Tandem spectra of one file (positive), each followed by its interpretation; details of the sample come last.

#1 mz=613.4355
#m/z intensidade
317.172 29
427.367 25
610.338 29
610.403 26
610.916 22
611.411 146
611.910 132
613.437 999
Tentative composition C32H62NaO9+. Another ion of the same compound would help confirm this. RT 514 s.

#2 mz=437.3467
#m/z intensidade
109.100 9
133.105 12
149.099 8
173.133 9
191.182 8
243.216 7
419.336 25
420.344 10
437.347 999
The ion is C30H45O2+. Class: Prenol lipids. A better scan would help confirm this. RT 531 s.
Peak formulas, by exact mass: m/z 437.347 C30H45O2+ precursor; m/z 419.336 C30H43O+ loss of H2O; m/z 191.182 C14H23+; m/z 173.133 C13H17+; m/z 109.100 C8H13+
Candidates for C30H44O2 [M+H]+, with the chance of each: 8% CC1CCC2(C)CCC3(C)C(=CC(=O)C4C5(C)C=CC(=O)C(C)(C)C5CCC43C)C2C1C (in silico); 7% CC1(C)CCC2(C)CCC3(C)C(=CC(=O)C4C5(C)C=CC(=O)C(C)(C)C5CCC43C)C2C1 (in silico); 85% not listed

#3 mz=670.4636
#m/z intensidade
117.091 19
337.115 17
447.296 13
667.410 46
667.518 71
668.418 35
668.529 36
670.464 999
Tentative composition C38H65NNaO7+. Another ion of the same compound would help confirm this. RT 524 s.

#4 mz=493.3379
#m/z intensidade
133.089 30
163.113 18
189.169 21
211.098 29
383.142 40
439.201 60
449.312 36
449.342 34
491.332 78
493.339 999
Tentative composition C29H46N2NaO3+. Another ion of the same compound would help confirm this. RT 479 s.

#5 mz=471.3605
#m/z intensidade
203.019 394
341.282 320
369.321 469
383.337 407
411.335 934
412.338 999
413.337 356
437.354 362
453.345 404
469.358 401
Tentative composition C29H47N2O3+. A better scan would help confirm this. RT 480 s.
Peak formulas, by exact mass: m/z 453.345 C29H45N2O2+ loss of H2O; m/z 413.337 C28H45O2+ loss of CH2N2O; m/z 411.335 C27H43N2O+ loss of C2H4O2

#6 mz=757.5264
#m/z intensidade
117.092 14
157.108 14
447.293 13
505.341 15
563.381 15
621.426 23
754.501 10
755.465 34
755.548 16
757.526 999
Tentative composition C42H75N2NaO6P+. Another ion of the same compound would help confirm this. RT 560 s.

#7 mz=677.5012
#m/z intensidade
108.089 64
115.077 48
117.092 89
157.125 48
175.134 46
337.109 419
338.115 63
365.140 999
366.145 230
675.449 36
Tentative composition C37H70N2NaO7+. A better scan would help confirm this. RT 538 s.

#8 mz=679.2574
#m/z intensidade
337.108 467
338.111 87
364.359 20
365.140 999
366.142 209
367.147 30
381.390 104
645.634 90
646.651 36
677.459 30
Ranked ion formulas (unconfirmed): C33H43O15+ 0.27. RT 547 s.

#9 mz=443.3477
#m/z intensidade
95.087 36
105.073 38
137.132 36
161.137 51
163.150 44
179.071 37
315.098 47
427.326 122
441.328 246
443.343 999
By mass alone: 163.150 C12H19+, 95.087 C7H11+. Ranked ion formulas (unconfirmed): C24H47N2O5+ 0.32. RT 483 s.

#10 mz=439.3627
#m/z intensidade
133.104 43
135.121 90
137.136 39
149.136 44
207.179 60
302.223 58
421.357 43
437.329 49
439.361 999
Tentative composition C30H47O2+. A better scan would help confirm this. RT 546 s.

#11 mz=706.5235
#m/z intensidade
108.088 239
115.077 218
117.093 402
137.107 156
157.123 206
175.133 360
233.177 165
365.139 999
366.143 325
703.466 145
Tentative composition C41H73NO6P+. Another ion of the same compound would help confirm this. RT 549 s.

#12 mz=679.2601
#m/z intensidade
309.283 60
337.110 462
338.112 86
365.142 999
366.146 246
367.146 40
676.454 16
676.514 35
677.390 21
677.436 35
Ranked ion formulas (unconfirmed): C33H43O15+ 0.39; C31H44NaO15+ 0.08. RT 510 s.

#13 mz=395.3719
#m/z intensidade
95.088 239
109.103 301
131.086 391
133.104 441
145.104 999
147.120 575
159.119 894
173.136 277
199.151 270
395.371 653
Tentative composition C29H47+. A better scan would help confirm this. Much of the strong signal is not assigned to this ion. RT 554 s.

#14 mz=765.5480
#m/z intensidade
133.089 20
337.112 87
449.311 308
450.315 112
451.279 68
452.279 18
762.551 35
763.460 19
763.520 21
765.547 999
Tentative composition C42H79NaO8P+. Another ion of the same compound would help confirm this. RT 478 s.

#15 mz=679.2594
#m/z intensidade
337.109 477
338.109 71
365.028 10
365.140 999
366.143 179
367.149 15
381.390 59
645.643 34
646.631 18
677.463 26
Ranked ion formulas (unconfirmed): C33H43O15+ 0.36; C31H44NaO15+ 0.16. RT 551 s.

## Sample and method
Sample origin: Homo sapiens
Instrument: maXis
Preparation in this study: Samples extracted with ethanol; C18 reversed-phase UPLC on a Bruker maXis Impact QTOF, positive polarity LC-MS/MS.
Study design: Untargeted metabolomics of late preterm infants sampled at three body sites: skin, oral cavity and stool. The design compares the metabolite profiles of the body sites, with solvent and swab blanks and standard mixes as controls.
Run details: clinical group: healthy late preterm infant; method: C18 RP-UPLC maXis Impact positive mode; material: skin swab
